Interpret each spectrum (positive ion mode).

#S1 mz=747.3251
747.3247 / 7393 C39H47N4O11+ (precursor)
729.3106 / 2125 C39H45N4O10+
711.3044 / 706 C39H43N4O9+
703.3348 / 1394 C38H47N4O9+
657.2916 / 1648 C36H41N4O8+
585.2722 / 10000 C33H37N4O6+
567.2607 / 4558 C33H35N4O5+
557.2761 / 2012
541.2825 / 3298
535.2328 / 1925
523.2685 / 1980
521.2148 / 2888
495.2403 / 2294
481.1873 / 883
464.2197 / 1287 C26H30N3O5+
416.1981 / 749 C25H26N3O3+
390.1808 / 801 C23H24N3O3+
388.2014 / 1047 C24H26N3O2+
376.2058 / 739 C28H26N+
373.1771 / 681 C20H25N2O5+
359.1642 / 1804 C24H23O3+
166.0862 / 663 C9H12NO2+
-> Likely formula C39H46N4O11 ([M+H]+, ion C39H47N4O11+). Likely class: Tetrapyrroles and derivatives. Confidence 0.78. tR 4.9 min.

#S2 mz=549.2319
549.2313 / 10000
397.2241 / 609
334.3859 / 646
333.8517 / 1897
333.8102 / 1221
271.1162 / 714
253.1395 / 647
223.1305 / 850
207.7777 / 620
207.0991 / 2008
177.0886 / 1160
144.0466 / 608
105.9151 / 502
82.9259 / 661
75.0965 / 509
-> Best ion formula, uncertain: C26H38NaO11+. A better scan would help confirm this. tR 6.1 min.

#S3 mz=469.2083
221.1539 / 10000 C14H21O2+
203.1432 / 7080 C14H19O+
175.1479 / 1207 C13H19+
147.0807 / 1975 C10H11O+
143.0860 / 999 C11H11+
133.1014 / 1047 C10H13+
133.0652 / 1000 C9H9O+
127.0392 / 3269 C6H7O3+
121.0652 / 1267 C8H9O+
119.0860 / 1638 C9H11+
115.0758 / 1238 C6H11O2+
109.0289 / 2727 C6H5O2+
107.0860 / 1477 C8H11+
105.0703 / 1761 C8H9+
99.0810 / 1580 C6H11O+
97.0653 / 938 C6H9O+
95.0861 / 1482 C7H11+
93.0705 / 3325 C7H9+
85.0290 / 1776 C4H5O2+
81.0705 / 2917 C6H9+
81.0340 / 1356 C5H5O+
69.0706 / 2048 C5H9+
-> Best ion formula, uncertain: C23H33O10+. Confidence 0.65. tR 5.5 min.

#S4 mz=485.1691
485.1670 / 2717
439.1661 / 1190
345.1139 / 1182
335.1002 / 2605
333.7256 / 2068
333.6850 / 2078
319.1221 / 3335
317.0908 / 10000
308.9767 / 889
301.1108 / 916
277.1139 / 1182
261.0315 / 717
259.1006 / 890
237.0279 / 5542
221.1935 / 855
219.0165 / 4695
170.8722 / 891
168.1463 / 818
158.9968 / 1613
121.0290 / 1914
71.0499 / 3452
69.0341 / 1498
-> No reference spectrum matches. Formula: undetermined. Fragments with one fitting formula: 71.0499 C4H7O+, 69.0341 C4H5O+. tR 5.1 min.

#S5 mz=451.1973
451.1978 / 10000 C23H31O9+ (precursor)
333.8812 / 2255
311.1650 / 2878 C20H23O3+
245.1541 / 3728 C16H21O2+
221.1534 / 8374 C14H21O2+
203.1435 / 3320 C14H19O+
185.0968 / 2644 C13H13O+
159.0804 / 1993 C11H11O+
143.0855 / 2115 C11H11+
137.0965 / 2759 C9H13O+
131.0858 / 2347 C10H11+
127.0393 / 3472 C6H7O3+
121.0651 / 3220 C8H9O+
119.0859 / 2971 C9H11+
109.0288 / 2996 C6H5O2+
95.0861 / 2896 C7H11+
93.0706 / 2190 C7H9+
85.0653 / 3845 C5H9O+
85.0291 / 3240 C4H5O2+
81.0340 / 1982 C5H5O+
71.0500 / 2786 C4H7O+
69.0343 / 6968 C4H5O+
-> Best ion formula, uncertain: C23H31O9+. A better scan would help confirm this. Confidence 0.70. tR 6.3 min.

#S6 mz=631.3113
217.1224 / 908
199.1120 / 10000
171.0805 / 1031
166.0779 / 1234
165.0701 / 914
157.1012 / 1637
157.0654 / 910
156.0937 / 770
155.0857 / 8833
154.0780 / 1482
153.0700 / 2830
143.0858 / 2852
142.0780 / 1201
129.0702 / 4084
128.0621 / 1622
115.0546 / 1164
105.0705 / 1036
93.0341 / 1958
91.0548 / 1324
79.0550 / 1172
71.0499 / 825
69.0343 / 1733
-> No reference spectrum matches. Tentative formulas, best first: C34H47O11+ 0.70. Top candidate: [M+H]+ of C34H46O11. Assuming C34H47O11+: main product ions: 217.1224 C14H17O2+, 199.1120 C14H15O+, 171.0805 C12H11O+, 165.0701 C13H9+, 157.1012 C12H13+, 157.0654 C11H9O+, 155.0857 C12H11+, 153.0700 C12H9+, 143.0858 C11H11+, 129.0702 C10H9+, 115.0546 C9H7+, 105.0705 C8H9+, 93.0341 C6H5O+, 91.0548 C7H7+, 79.0550 C6H7+, 71.0499 C4H7O+, 69.0343 C4H5O+. tR 5.0 min.

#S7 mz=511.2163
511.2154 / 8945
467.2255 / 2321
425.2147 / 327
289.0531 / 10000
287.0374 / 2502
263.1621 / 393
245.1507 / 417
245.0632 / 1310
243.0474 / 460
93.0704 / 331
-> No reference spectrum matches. Tentative formulas, best first: C23H36NaO11+ 0.28. Neutral losses: CO2 to 467.2255. tR 5.2 min.

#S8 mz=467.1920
467.1931 / 928 C23H31O10+ (precursor)
261.1489 / 3889 C16H21O3+
243.1381 / 1202 C16H19O2+
231.0501 / 2374 C9H11O7+
219.1382 / 4480 C14H19O2+
201.1277 / 1565 C14H17O+
159.0291 / 3181 C6H7O5+
147.0801 / 1904 C10H11O+
147.0290 / 1174 C5H7O5+
145.0497 / 3035 C6H9O4+
127.0393 / 10000 C6H7O3+
109.0288 / 4473 C6H5O2+
105.0188 / 3315 C3H5O4+
99.0445 / 1517 C5H7O2+
97.0290 / 2006 C5H5O2+
95.0497 / 4175 C6H7O+
87.0082 / 1176 C3H3O3+
85.0654 / 1100 C5H9O+
85.0291 / 7041 C4H5O2+
81.0341 / 1830 C5H5O+
71.0499 / 2297 C4H7O+
69.0343 / 3022 C4H5O+
-> Best ion formula, uncertain: C23H31O10+. Confidence 0.77. tR 5.1 min.

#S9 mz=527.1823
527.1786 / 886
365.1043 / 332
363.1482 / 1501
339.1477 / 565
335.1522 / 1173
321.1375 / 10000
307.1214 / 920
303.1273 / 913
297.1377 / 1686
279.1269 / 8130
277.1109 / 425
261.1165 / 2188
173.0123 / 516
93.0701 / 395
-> Best ion formula, uncertain: C28H29O10+. The selected precursor is its M+2 isotope peak. tR 5.2 min.

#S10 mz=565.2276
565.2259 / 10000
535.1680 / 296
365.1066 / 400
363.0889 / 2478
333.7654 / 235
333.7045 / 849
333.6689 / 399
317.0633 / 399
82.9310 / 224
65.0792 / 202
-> The ion is C28H37O12+. A better scan would help confirm this. tR 5.1 min.

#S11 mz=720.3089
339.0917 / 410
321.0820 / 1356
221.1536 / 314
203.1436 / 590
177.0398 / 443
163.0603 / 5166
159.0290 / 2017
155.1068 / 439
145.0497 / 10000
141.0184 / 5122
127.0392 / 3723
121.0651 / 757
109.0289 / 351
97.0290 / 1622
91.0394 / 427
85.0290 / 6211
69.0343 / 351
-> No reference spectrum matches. Tentative formulas, best first: C32H50NO17+ 0.42. Fragments with one fitting formula: 127.0392 C6H7O3+, 121.0651 C8H9O+, 97.0290 C5H5O2+, 85.0290 C4H5O2+. tR 5.5 min.

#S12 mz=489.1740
489.1736 / 10000 C23H30NaO10+ (precursor)
445.1836 / 6353 C22H30NaO8+
403.1741 / 1097 C20H28NaO7+
289.0532 / 897 C9H14NaO9+
287.0374 / 802 C9H12NaO9+
245.0636 / 385 C8H14NaO7+
243.0482 / 429 C8H12NaO7+
241.1203 / 1011 C14H18NaO2+
-> Likely formula C23H30O10 ([M+Na]+, ion C23H30NaO10+). Confidence 0.76. tR 5.8 min.

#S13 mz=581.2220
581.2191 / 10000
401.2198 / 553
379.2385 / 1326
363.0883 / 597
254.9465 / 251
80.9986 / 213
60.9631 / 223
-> Best ion formula, uncertain: C26H38NaO13+. A better scan would help confirm this. tR 4.9 min.

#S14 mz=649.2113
649.2087 / 1508 C31H37O15+ (precursor)
605.2244 / 475 C30H37O13+
473.1788 / 10000 C25H29O9+
429.2473 / 367
429.1888 / 7515
387.1769 / 622
271.0429 / 471
227.0515 / 304
-> Likely formula C31H36O15 ([M+H]+, ion C31H37O15+). Likely class: Flavonoids. A better scan would help confirm this. Confidence 0.89. tR 6.3 min.

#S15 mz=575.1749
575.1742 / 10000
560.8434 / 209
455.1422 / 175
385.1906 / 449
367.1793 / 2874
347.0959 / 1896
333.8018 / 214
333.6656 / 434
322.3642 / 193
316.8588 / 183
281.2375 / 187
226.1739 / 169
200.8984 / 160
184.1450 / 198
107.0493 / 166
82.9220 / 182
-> The ion is C26H32NaO13+. A better scan would help confirm this. tR 5.2 min.

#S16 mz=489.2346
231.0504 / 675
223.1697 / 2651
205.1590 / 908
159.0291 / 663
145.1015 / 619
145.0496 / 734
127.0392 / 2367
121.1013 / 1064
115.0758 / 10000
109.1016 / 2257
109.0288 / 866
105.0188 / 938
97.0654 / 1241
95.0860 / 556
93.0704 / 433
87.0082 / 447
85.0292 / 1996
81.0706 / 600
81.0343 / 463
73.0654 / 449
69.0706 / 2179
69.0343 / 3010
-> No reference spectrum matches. Tentative formulas, best first: C23H37O11+ 0.40. Fragments with one fitting formula: 145.1015 C11H13+, 127.0392 C6H7O3+, 121.1013 C9H13+, 115.0758 C6H11O2+, 109.1016 C8H13+, 109.0288 C6H5O2+, 105.0188 C3H5O4+, 97.0654 C6H9O+, 95.0860 C7H11+, 85.0292 C4H5O2+, 81.0706 C6H9+, 69.0706 C5H9+, 69.0343 C4H5O+. tR 5.2 min.

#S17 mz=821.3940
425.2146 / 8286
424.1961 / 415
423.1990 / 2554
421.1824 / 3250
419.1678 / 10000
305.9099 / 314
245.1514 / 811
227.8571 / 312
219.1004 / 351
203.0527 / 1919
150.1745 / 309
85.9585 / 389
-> Best ion formula, uncertain: C42H61O16+. A better scan would help confirm this. tR 4.9 min.

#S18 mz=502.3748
485.3468 / 4106 C27H49O7+
359.2067 / 6826 C18H31O7+
335.2585 / 528
315.1816 / 418 C16H27O6+
291.2321 / 5229
271.1534 / 901 C14H23O5+
253.1429 / 316
247.2061 / 2754 C17H27O+
209.1177 / 2303 C12H17O3+
194.1209 / 312
191.1084 / 325
177.1123 / 2578
165.0912 / 4248 C10H13O2+
147.0805 / 679 C10H11O+
133.0861 / 9111
121.0650 / 3267 C8H9O+
89.0603 / 10000
87.0447 / 378
85.1018 / 2330 C6H13+
71.0863 / 3691 C5H11+
57.0708 / 1720 C4H9+
-> [M+NH4]+ of C27H48O7; a weak lead is CCCCCCCCCc1ccc(OCCOCCOCCOCCOCCOCCO)cc1 or something close to it. Likely class: Benzene and substituted derivatives. Confidence 0.51. tR 7.3 min.
Possible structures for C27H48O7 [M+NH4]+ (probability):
  CCCCCCC(C)(C)c1ccc(OCCOCCOCCOCCOCCOCCO)cc1: 0.21
  CCCCCCCCCc1ccc(OCCOCCOCCOCCOCCOCCO)cc1: 0.14
  other: 0.65

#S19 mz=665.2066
665.2021 / 1444 C29H38NaO16+ (precursor)
621.2163 / 434 C28H38NaO14+
489.1736 / 10000 C23H30NaO10+
445.1835 / 7080 C22H30NaO8+
403.1734 / 717 C20H28NaO7+
289.0546 / 526
287.0375 / 634 C9H12NaO9+
245.0625 / 364
243.0481 / 398
241.1201 / 514 C14H18NaO2+
-> Likely formula C29H38O16 ([M+Na]+, ion C29H38NaO16+). This ion alone may not settle the call. Confidence 0.88. tR 5.4 min.

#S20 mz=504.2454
221.1539 / 10000 C14H21O2+
203.1428 / 1858 C14H19O+
185.1329 / 857 C14H17+
175.1481 / 416 C13H19+
157.1016 / 360
147.0809 / 978 C10H11O+
143.0857 / 773 C11H11+
133.0650 / 746 C9H9O+
129.0699 / 555 C10H9+
127.0393 / 674 C6H7O3+
125.0964 / 650 C8H13O+
119.0860 / 613 C9H11+
115.0755 / 1576 C6H11O2+
107.0860 / 2249 C8H11+
105.0704 / 815 C8H9+
97.0654 / 1307 C6H9O+
93.0704 / 2357 C7H9+
85.0291 / 514 C4H5O2+
81.0707 / 488 C6H9+
79.0550 / 544 C6H7+
73.0655 / 567 C4H9O+
69.0707 / 3518 C5H9+
-> Likely formula C23H34O11 ([M+NH4]+, ion C23H38NO11+). Confidence 0.77. tR 5.5 min.

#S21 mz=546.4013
529.3726 / 3169 C29H53O8+
403.2333 / 2438 C20H35O8+
359.2048 / 781
335.2594 / 720
333.8788 / 1378
291.2319 / 6230 C19H31O2+
271.1629 / 790
247.2061 / 3135 C17H27O+
211.1337 / 543 C12H19O3+
209.1178 / 1869 C12H17O3+
191.1068 / 542 C12H15O2+
177.1122 / 2778
165.0913 / 3311 C10H13O2+
149.0959 / 569 C10H13O+
147.0797 / 992 C10H11O+
133.0862 / 9287
121.0650 / 1438 C8H9O+
89.0603 / 10000
87.0447 / 1646 C4H7O2+
85.1018 / 2817 C6H13+
71.0863 / 3667 C5H11+
57.0708 / 1283 C4H9+
-> [M+NH4]+ of C29H52O8; a weak lead is CCCCCCCCCc1ccc(OCCOCCOCCOCCOCCOCCOCCO)cc1 or something close to it. Likely class: Benzene and substituted derivatives. Confidence 0.52. tR 7.2 min.
Possible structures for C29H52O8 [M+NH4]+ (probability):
  CCCCCCCCCc1ccc(OCCOCCOCCOCCOCCOCCOCCO)cc1: 0.22
  CCCCCCC(C)(C)c1ccc(OCCOCCOCCOCCOCCOCCOCCO)cc1: 0.18
  other: 0.60

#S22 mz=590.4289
590.4285 / 933 C31H60NO9+ (precursor)
573.4014 / 1975 C31H57O9+
572.8112 / 715
447.2582 / 1207 C22H39O9+
421.1600 / 729
335.2598 / 1382
333.9287 / 1188
333.8475 / 1827
291.2325 / 6147 C19H31O2+
271.1895 / 861 C15H27O4+
247.2061 / 2615 C17H27O+
209.1185 / 1454 C12H17O3+
177.1126 / 3196
165.0917 / 2722 C10H13O2+
133.0862 / 8984
131.0703 / 764 C6H11O3+
121.0654 / 1444 C8H9O+
89.0602 / 10000
87.0448 / 1598 C4H7O2+
85.1019 / 2234 C6H13+
71.0864 / 2971 C5H11+
57.0709 / 1080 C4H9+
-> [M+NH4]+ of C31H56O9; a weak lead is CCCCCCCCCc1ccc(OCCOCCOCCOCCOCCOCCOCCOCCO)cc1 or something close to it. Likely class: Phenol ethers. Confidence 0.52. tR 6.9 min.
Possible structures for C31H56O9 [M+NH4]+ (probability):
  CCCCCCCCCc1ccc(OCCOCCOCCOCCOCCOCCOCCOCCO)cc1: 0.42
  CCCCCCC(C)(C)c1ccc(OCCOCCOCCOCCOCCOCCOCCOCCO)cc1: 0.07
  CCC(C)CCC(CC)c1ccc(OCCOCCOCCOCCOCCOCCOCCOCCO)cc1: 0.03
  other: 0.48

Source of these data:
Organism or sample type: Lobelia cardinalis
Mass spectrometer: Orbitrap Fusion
This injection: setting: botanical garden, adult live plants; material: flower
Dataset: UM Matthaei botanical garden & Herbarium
